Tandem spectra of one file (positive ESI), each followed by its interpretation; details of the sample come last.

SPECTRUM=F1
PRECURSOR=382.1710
90.0555 / 83 C3H8NO2+; 124.0734 / 32; 125.0199 / 35
147.0445 / 52 C9H7O2+; 184.0994 / 38; 188.0662 / 37
202.1076 / 144 C9H16NO4+; 220.1187 / 999 C9H18NO5+; 221.1174 / 54 C13H17O3+
252.0707 / 51 C8H14NO8+; 279.0782 / 105; 335.6744 / 37
338.1526 / 123; 362.2586 / 120; 380.0714 / 94
380.2578 / 55
Call: Tentatively CC(C)(COC1OC(CO)C(O)C(O)C1O)C(O)C(=O)NCCC(=O)O or a related isomer (C15H27NO10, [M+H]+). Likely class: Fatty Acyls. This scan alone may not settle the call. Confidence 0.52. Eluted at 1.3 min.
Ranked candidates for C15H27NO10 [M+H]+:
- CC(C)(COC1OC(CO)C(O)C(O)C1O)C(O)C(=O)NCCC(=O)O (21%)
- other (79%)

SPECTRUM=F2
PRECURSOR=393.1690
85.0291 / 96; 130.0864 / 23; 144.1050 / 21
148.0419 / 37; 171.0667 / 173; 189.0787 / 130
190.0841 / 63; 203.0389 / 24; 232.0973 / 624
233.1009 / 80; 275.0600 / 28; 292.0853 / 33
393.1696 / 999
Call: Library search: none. Ranked ion formulas (unconfirmed): C16H29N2O7S+ (score 0.13, explains 94%). Fragments with one fitting formula: 85.0291 C4H5O2+. Eluted at 1.3 min.

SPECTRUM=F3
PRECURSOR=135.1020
89.0597 / 504 C4H9O2+ (loss of C2H6O); 95.1177 / 26; 116.9746 / 34
117.0887 / 106; 118.0954 / 20; 135.1030 / 999 C6H15O3+ (precursor)
Call: Likely formula C6H14O3 ([M+H]+, ion C6H15O3+). This scan alone may not settle the call. Confidence 0.91. Eluted at 1.3 min.
Ranked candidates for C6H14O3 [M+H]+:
- 2-(2-Ethoxyethoxy)ethanol, CCOCCOCCO (26%)
- other (74%)

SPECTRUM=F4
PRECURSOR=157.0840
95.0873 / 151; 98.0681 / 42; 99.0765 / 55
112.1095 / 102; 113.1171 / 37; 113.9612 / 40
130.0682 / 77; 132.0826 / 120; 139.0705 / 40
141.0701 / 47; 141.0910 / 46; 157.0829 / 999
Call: Ion formula probably C6H14NaO3+. Another ion of the same compound would help confirm this. Eluted at 1.3 min.

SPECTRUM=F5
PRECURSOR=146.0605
77.0296 / 31; 88.0037 / 35; 90.0412 / 41
91.0550 / 172 C7H7+ (loss of C2HNO); 105.0474 / 53; 117.0607 / 35
118.0641 / 304 C8H8N+ (loss of CO); 119.0496 / 964 C8H7O+ (loss of HCN); 119.0883 / 48
120.0506 / 35; 122.0187 / 90; 130.0851 / 31
132.0975 / 33; 143.9954 / 48; 146.0605 / 999 C9H8NO+ (precursor)
Call: The ion is C9H8NO+. This scan alone may not settle the call. Confidence 0.97. Eluted at 1.3 min.

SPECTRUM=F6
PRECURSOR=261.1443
84.0444 / 89 C4H6NO+; 86.0967 / 313 C5H12N+; 109.0300 / 572 C6H5O2+
116.0694 / 83 C5H10NO2+; 116.9845 / 96; 117.0725 / 98
132.1015 / 179 C6H14NO2+; 147.0441 / 966 C9H7O2+; 148.0466 / 168
158.9981 / 94; 169.0109 / 96; 177.0060 / 96
177.0550 / 94; 182.0819 / 87 C9H12NO3+ (loss of C2H9NO2); 198.1118 / 313 C10H16NO3+ (loss of CH5NO2)
200.0938 / 110; 224.0925 / 559; 224.9896 / 121
242.1020 / 308; 244.1245 / 150; 259.0990 / 215
261.1469 / 999 C11H21N2O5+ (precursor)
Call: Tentatively gamma-Glutamylleucine, CC(C)CC(NC(=O)CCC(N)C(=O)O)C(=O)O or a related isomer (C11H20N2O5, [M+H]+). Likely class: Carboxylic acids and derivatives. This scan alone may not settle the call. Confidence 0.53. Eluted at 1.3 min.
Ranked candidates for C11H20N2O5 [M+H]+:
- gamma-Glutamylleucine, CC(C)CC(NC(=O)CCC(N)C(=O)O)C(=O)O (28%)
- gamma-Glu-Ile, CCC(C)C(NC(=O)CCC(N)C(=O)O)C(=O)O (23%)
- 2-[[(4S)-4-amino-4-carboxybutanoyl]amino]hexanoic acid, CCCCC(NC(=O)CCC(N)C(=O)O)C(=O)O (6%)
- other (43%)

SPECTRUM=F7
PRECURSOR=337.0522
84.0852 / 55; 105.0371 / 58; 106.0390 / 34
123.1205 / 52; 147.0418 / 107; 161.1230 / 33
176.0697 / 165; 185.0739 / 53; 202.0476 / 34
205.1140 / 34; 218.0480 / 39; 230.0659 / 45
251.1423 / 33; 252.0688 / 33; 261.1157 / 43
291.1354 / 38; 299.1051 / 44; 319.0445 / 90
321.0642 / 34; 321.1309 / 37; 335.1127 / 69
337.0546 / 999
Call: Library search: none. Ranked ion formulas (unconfirmed): C14H14ClN4O2S+ (score 0.10, explains 46%). Eluted at 1.4 min.

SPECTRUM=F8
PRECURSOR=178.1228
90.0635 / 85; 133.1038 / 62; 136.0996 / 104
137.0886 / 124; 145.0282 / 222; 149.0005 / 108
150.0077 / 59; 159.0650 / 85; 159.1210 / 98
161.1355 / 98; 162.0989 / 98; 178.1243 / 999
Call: The ion is C11H16NO+. This scan alone may not settle the call. Eluted at 1.4 min.

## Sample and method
Organism: Citrus sinensis
Acquired on: maXis 4G
Preparation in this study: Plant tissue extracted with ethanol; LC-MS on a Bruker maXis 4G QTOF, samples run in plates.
Sample metadata: hlb disease rating: 3; strain: Valencia; material: Leaf; genotype: rootstock: Swingle
Project: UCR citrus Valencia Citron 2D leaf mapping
